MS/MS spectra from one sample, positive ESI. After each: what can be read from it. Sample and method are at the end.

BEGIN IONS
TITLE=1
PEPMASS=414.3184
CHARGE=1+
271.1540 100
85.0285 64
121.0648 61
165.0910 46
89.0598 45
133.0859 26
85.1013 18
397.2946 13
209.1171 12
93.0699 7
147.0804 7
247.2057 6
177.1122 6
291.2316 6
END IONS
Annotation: Likely formula C23H40O5 ([M+NH4]+, ion C23H44NO5+). A better scan would help confirm this. Eluted at 5.6 min.
Annotated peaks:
- 85.0285 C4H5O2+
- 85.1013 C6H13+
- 93.0699 C7H9+
- 121.0648 C8H9O+
- 147.0804 C10H11O+
- 165.0910 C10H13O2+
- 209.1171 C12H17O3+
- 271.1540 C14H23O5+
- 397.2946 C23H41O5+ (NH3 lost)
Candidates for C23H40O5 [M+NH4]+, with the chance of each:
- 0.30 CCCCCCC(C)(C)c1ccc(OCCOCCOCCOCCO)cc1
- 0.70 none of these

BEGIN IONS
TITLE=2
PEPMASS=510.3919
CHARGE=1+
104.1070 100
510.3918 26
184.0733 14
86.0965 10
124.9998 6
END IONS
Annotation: Probably LPC O-18:0, C26H56NO6P, as [M+H]+. Eluted at 5.8 min.
Annotated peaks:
- 86.0965 C5H12N+
- 104.1070 C5H14NO+
- 124.9998 C2H6O4P+
- 510.3918 C26H57NO6P+ (precursor)

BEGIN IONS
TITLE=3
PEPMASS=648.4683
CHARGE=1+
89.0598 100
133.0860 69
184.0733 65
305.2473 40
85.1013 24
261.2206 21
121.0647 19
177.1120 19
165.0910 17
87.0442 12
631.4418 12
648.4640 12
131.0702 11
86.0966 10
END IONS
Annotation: Neutral losses: NH3 to 631.4418. Fragments with one fitting formula: 89.0598 C4H9O2+, 87.0442 C4H7O2+, 86.0966 C5H12N+, 85.1013 C6H13+. Often a marker: 89.0598 (polyethylene glycol unit); isomers are possible. Formula: undetermined. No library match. Eluted at 5.9 min.

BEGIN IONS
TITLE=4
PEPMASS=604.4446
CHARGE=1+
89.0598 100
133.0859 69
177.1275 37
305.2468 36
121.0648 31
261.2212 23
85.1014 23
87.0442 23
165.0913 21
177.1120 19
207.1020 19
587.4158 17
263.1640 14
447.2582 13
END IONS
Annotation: Best ion formula, uncertain: C32H62NO9+. A better scan would help confirm this. Eluted at 5.9 min.
Annotated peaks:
- 85.1014 C6H13+
- 87.0442 C4H7O2+
- 121.0648 C8H9O+
- 165.0913 C10H13O2+
- 177.1275 C12H17O+
- 207.1020 C12H15O3+
- 261.2212 C18H29O+
- 263.1640 C16H23O3+
- 305.2468 C20H33O2+
- 447.2582 C22H39O9+
- 587.4158 C32H59O9+ (NH3 lost)

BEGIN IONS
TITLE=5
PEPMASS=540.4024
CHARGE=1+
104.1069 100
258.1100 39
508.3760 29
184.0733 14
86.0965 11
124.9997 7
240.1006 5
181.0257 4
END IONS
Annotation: Best ion formula, uncertain: C27H59NO7P+. Another ion of the same compound would help confirm this. Eluted at 5.7 min.
Annotated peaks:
- 86.0965 C5H12N+
- 104.1069 C5H14NO+
- 124.9997 C2H6O4P+
- 258.1100 C8H21NO6P+
- 508.3760 C26H55NO6P+ (CH4O lost)

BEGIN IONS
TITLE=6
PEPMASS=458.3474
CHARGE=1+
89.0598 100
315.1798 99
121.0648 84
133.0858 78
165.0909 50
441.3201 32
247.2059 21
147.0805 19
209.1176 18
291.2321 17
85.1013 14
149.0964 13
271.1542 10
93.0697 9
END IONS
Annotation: Tentatively CCCCCCCCCc1ccc(OCCOCCOCCOCCOCCO)cc1 or a related isomer (C25H44O6, [M+NH4]+). Eluted at 5.7 min.
Annotated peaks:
- 85.1013 C6H13+
- 93.0697 C7H9+
- 121.0648 C8H9O+
- 147.0805 C10H11O+
- 149.0964 C10H13O+
- 165.0909 C10H13O2+
- 209.1176 C12H17O3+
- 247.2059 C17H27O+
- 271.1542 C14H23O5+
- 315.1798 C16H27O6+
- 441.3201 C25H45O6+ (NH3 lost)
Candidates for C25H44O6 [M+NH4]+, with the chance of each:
- 0.28 CCCCCCC(C)(C)c1ccc(OCCOCCOCCOCCOCCO)cc1
- 0.14 CCCCCCCCCc1ccc(OCCOCCOCCOCCOCCO)cc1
- 0.58 none of these

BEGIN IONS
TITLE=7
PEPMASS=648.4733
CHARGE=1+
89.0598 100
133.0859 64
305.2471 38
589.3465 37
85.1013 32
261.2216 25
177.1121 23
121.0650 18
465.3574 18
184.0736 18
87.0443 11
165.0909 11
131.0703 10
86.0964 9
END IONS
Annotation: Fragments with one fitting formula: 89.0598 C4H9O2+, 87.0443 C4H7O2+, 86.0964 C5H12N+, 85.1013 C6H13+. Often a marker: 89.0598 (polyethylene glycol unit); isomers are possible. Formula: undetermined. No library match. Eluted at 5.8 min.

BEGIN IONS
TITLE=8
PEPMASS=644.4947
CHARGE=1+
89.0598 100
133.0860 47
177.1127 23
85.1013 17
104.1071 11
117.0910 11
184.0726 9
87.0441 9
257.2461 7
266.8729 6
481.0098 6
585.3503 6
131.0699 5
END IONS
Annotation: Tentatively CCCCCCCCCCCCOCCOCCOCCOCCOCCOCCOCCOCCOCCOCCO or a related isomer (C32H66O11, [M+NH4]+). Class: Organooxygen compounds. Eluted at 5.7 min.
Annotated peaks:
- 85.1013 C6H13+
- 87.0441 C4H7O2+
- 89.0598 C4H9O2+
- 117.0910 C6H13O2+
- 131.0699 C6H11O3+
- 133.0860 C6H13O3+
- 177.1127 C8H17O4+
- 257.2461 C16H33O2+
Candidates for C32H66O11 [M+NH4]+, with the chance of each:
- 0.62 CCCCCCCCCCCCOCCOCCOCCOCCOCCOCCOCCOCCOCCOCCO
- 0.38 none of these

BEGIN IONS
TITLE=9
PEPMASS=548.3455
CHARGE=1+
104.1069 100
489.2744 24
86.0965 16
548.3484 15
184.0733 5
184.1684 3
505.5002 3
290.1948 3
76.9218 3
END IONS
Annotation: Neutral losses: C3H9N to 489.2744. Fragments with one fitting formula: 104.1069 C5H14NO+, 86.0965 C5H12N+. Often a marker: 104.1069 (choline); isomers are possible. Formula: undetermined. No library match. Eluted at 5.8 min.

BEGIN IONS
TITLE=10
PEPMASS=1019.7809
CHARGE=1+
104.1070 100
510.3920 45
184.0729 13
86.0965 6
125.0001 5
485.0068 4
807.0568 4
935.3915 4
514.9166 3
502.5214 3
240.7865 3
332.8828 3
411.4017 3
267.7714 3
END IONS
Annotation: Best ion formula, uncertain: C52H113N2O12P2+. Eluted at 5.8 min.
Annotated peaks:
- 86.0965 C5H12N+
- 104.1070 C5H14NO+
- 125.0001 C2H6O4P+

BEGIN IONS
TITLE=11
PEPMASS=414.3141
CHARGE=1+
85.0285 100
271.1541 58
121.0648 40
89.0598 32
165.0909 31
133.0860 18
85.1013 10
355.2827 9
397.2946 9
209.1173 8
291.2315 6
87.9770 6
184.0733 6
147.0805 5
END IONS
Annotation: Fragments with one fitting formula: 89.0598 C4H9O2+, 85.1013 C6H13+, 85.0285 C4H5O2+. Often a marker: 89.0598 (polyethylene glycol unit); isomers are possible. Formula: undetermined. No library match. Eluted at 5.7 min.

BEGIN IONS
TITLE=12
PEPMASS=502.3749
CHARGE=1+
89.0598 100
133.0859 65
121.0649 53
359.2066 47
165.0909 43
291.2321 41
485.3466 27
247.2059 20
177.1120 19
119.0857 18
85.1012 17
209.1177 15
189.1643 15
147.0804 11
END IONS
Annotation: Tentatively CCCCCCCCCc1ccc(OCCOCCOCCOCCOCCOCCO)cc1 or a related isomer (C27H48O7, [M+NH4]+). Eluted at 5.7 min.
Annotated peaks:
- 85.1012 C6H13+
- 119.0857 C9H11+
- 121.0649 C8H9O+
- 147.0804 C10H11O+
- 165.0909 C10H13O2+
- 189.1643 C14H21+
- 209.1177 C12H17O3+
- 247.2059 C17H27O+
- 359.2066 C18H31O7+
- 485.3466 C27H49O7+ (NH3 lost)
Candidates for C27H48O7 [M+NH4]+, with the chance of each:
- 0.21 CCCCCCC(C)(C)c1ccc(OCCOCCOCCOCCOCCOCCO)cc1
- 0.14 CCCCCCCCCc1ccc(OCCOCCOCCOCCOCCOCCO)cc1
- 0.65 none of these

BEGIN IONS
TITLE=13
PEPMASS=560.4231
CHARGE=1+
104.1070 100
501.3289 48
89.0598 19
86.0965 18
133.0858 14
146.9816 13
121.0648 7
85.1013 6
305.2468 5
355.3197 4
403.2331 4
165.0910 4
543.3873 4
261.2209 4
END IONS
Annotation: Fragments with one fitting formula: 104.1070 C5H14NO+, 89.0598 C4H9O2+, 86.0965 C5H12N+, 85.1013 C6H13+. Often a marker: 104.1070 (choline), 89.0598 (polyethylene glycol unit), 86.0965 (leucine or isoleucine immonium); isomers are possible. Formula: undetermined. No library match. Eluted at 5.9 min.

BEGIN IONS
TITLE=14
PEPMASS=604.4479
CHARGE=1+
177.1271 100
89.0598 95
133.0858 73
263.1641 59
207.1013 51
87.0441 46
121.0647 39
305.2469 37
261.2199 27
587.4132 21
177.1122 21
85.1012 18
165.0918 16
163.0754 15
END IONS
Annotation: Fragments with one fitting formula: 89.0598 C4H9O2+, 87.0441 C4H7O2+, 85.1012 C6H13+. Often a marker: 89.0598 (polyethylene glycol unit); isomers are possible. Formula: undetermined. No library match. Eluted at 5.9 min.

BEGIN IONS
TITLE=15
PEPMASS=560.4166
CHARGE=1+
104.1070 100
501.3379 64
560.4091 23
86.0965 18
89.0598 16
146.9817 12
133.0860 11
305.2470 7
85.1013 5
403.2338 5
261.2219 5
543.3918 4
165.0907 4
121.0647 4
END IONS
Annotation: Ion formula C30H58NO8+; adduct and structure open. A better scan would help confirm this. Eluted at 5.9 min.
Annotated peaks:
- 85.1013 C6H13+
- 121.0647 C8H9O+
- 165.0907 C10H13O2+
- 261.2219 C18H29O+
- 305.2470 C20H33O2+
- 403.2338 C20H35O8+
- 543.3918 C30H55O8+ (NH3 lost)
- 560.4091 C30H58NO8+ (precursor)

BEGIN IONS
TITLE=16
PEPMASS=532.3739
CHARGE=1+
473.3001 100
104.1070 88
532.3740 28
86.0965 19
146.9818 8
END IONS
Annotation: Probably LPC O-18:0, C26H56NO6P, as [M+Na]+. Eluted at 5.8 min.
Annotated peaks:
- 86.0965 C5H12N+
- 104.1070 C5H14NO+
- 146.9818 C2H5NaO4P+
- 473.3001 C23H47NaO6P+ (C3H9N lost)
- 532.3740 C26H56NNaO6P+ (precursor)

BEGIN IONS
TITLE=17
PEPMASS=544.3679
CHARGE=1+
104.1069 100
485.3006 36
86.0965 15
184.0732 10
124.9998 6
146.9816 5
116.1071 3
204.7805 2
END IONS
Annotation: Fragments with one fitting formula: 104.1069 C5H14NO+, 86.0965 C5H12N+. Often a marker: 104.1069 (choline); isomers are possible. Formula: undetermined. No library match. Eluted at 5.8 min.

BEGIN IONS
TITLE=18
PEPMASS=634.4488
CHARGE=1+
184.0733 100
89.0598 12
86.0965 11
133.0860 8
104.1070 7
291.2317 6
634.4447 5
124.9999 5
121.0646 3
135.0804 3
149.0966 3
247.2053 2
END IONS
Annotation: Fragments with one fitting formula: 104.1070 C5H14NO+, 89.0598 C4H9O2+, 86.0965 C5H12N+. Formula: undetermined. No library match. Eluted at 5.7 min.

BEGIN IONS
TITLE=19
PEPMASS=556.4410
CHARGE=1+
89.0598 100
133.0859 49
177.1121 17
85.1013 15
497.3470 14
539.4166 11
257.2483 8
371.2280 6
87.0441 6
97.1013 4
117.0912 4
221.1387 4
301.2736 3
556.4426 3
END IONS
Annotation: Tentatively Octaethylene glycol monododecyl ether, CCCCCCCCCCCCOCCOCCOCCOCCOCCOCCOCCOCCO or a related isomer (C28H58O9, [M+NH4]+). Class: Organooxygen compounds. Eluted at 5.7 min.
Annotated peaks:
- 85.1013 C6H13+
- 87.0441 C4H7O2+
- 89.0598 C4H9O2+
- 97.1013 C7H13+
- 133.0859 C6H13O3+
- 177.1121 C8H17O4+
- 257.2483 C16H33O2+
- 371.2280 C16H35O9+
- 539.4166 C28H59O9+ (NH3 lost)
- 556.4426 C28H62NO9+ (precursor)
Candidates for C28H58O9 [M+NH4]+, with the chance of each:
- 0.58 Octaethylene glycol monododecyl ether, CCCCCCCCCCCCOCCOCCOCCOCCOCCOCCOCCOCCO
- 0.42 none of these

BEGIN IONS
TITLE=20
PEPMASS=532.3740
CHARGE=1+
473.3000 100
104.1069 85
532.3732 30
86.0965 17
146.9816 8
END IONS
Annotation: Probably LPC O-18:0, C26H56NO6P, as [M+Na]+. Eluted at 5.6 min.
Annotated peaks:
- 86.0965 C5H12N+
- 104.1069 C5H14NO+
- 146.9816 C2H5NaO4P+
- 473.3000 C23H47NaO6P+ (C3H9N lost)
- 532.3732 C26H56NNaO6P+ (precursor)

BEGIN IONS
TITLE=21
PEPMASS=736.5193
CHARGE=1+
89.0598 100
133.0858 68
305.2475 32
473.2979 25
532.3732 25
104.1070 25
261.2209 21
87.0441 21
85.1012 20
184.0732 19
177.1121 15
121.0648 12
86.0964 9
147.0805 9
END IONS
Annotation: Best ion formula, uncertain: C38H74NO12+. A better scan would help confirm this. Eluted at 5.8 min.
Annotated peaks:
- 85.1012 C6H13+
- 87.0441 C4H7O2+
- 89.0598 C4H9O2+
- 121.0648 C8H9O+
- 133.0858 C6H13O3+
- 147.0805 C10H11O+
- 177.1121 C8H17O4+
- 261.2209 C18H29O+
- 305.2475 C20H33O2+

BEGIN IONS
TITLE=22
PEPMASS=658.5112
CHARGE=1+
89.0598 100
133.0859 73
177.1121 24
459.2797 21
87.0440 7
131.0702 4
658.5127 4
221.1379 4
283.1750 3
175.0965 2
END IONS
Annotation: Likely formula C33H68O11 ([M+NH4]+, ion C33H72NO11+). Class: Organooxygen compounds. Eluted at 6.0 min.
Annotated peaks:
- 87.0440 C4H7O2+
- 89.0598 C4H9O2+
- 133.0859 C6H13O3+
- 177.1121 C8H17O4+
- 459.2797 C20H43O11+
- 658.5127 C33H72NO11+ (precursor)
Candidates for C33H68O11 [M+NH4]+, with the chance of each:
- 0.23 C13-Alcohol-10-ethoxylate, CCCCCCCCCCCCCOCCOCCOCCOCCOCCOCCOCCOCCOCCOCCO
- 0.20 CCCCCCCCCCCC(C)OCCOCCOCCOCCOCCOCCOCCOCCOCCOCCO
- 0.05 CC(C)CCCCCCCCCCOCCOCCOCCOCCOCCOCCOCCOCCOCCOCCO
- 0.52 none of these

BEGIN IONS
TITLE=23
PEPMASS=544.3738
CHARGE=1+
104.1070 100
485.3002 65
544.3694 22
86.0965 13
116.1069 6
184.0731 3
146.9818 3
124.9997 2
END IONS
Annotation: Probably LPC O-19:1, C27H56NO6P, as [M+Na]+. Eluted at 5.8 min.
Annotated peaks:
- 86.0965 C5H12N+
- 104.1070 C5H14NO+
- 116.1069 C6H14NO+
- 485.3002 C24H47NaO6P+ (C3H9N lost)
- 544.3694 C27H56NNaO6P+ (precursor)

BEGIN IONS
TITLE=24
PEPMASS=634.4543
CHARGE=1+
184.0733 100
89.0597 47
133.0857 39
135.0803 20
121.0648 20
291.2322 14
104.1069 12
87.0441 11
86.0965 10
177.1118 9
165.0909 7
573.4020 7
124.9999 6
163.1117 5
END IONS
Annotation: Fragments with one fitting formula: 104.1069 C5H14NO+, 89.0597 C4H9O2+, 87.0441 C4H7O2+, 86.0965 C5H12N+. Often a marker: 89.0597 (polyethylene glycol unit); isomers are possible. Formula: undetermined. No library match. Eluted at 5.8 min.

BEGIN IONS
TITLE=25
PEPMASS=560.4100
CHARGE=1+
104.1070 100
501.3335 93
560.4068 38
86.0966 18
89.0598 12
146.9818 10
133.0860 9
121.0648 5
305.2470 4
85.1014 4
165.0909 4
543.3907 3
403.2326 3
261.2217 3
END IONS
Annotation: Fragments with one fitting formula: 104.1070 C5H14NO+, 89.0598 C4H9O2+, 86.0966 C5H12N+. Often a marker: 104.1070 (choline), 86.0966 (leucine or isoleucine immonium); isomers are possible. Formula candidates: C37H54NO3+ (score 0.37, explains 85%). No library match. Eluted at 6.0 min.

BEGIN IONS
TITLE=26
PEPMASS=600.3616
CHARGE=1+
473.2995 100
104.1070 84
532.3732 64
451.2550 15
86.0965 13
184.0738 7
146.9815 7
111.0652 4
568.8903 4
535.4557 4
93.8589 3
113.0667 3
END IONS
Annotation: Fragments with one fitting formula: 104.1070 C5H14NO+, 86.0965 C5H12N+. Often a marker: 104.1070 (choline); isomers are possible. Formula candidates: C31H51N3NaO7+ (score 0.09, explains 80%). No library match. Eluted at 5.8 min.

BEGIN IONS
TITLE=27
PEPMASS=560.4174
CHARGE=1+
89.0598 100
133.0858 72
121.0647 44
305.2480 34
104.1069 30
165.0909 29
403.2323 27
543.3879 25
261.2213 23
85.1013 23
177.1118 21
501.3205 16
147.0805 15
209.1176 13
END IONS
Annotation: Best ion formula, uncertain: C30H58NO8+. A better scan would help confirm this. Eluted at 5.8 min.
Annotated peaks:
- 85.1013 C6H13+
- 121.0647 C8H9O+
- 147.0805 C10H11O+
- 165.0909 C10H13O2+
- 209.1176 C12H17O3+
- 261.2213 C18H29O+
- 305.2480 C20H33O2+
- 403.2323 C20H35O8+
- 543.3879 C30H55O8+ (NH3 lost)

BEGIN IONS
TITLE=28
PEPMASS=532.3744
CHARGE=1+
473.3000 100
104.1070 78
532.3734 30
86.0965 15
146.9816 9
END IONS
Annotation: Probably LPC O-18:0, C26H56NO6P, as [M+Na]+. Eluted at 5.9 min.
Annotated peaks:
- 86.0965 C5H12N+
- 104.1070 C5H14NO+
- 146.9816 C2H5NaO4P+
- 473.3000 C23H47NaO6P+ (C3H9N lost)
- 532.3734 C26H56NNaO6P+ (precursor)

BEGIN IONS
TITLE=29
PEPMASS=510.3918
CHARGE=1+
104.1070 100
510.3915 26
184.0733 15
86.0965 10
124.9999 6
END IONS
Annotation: Probably LPC O-18:0, C26H56NO6P, as [M+H]+. Eluted at 5.9 min.
Annotated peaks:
- 86.0965 C5H12N+
- 104.1070 C5H14NO+
- 124.9999 C2H6O4P+
- 510.3915 C26H57NO6P+ (precursor)

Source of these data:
Species: Tunicata
Mass spectrometer: 6545 Q-TOF LC/MS
Preparation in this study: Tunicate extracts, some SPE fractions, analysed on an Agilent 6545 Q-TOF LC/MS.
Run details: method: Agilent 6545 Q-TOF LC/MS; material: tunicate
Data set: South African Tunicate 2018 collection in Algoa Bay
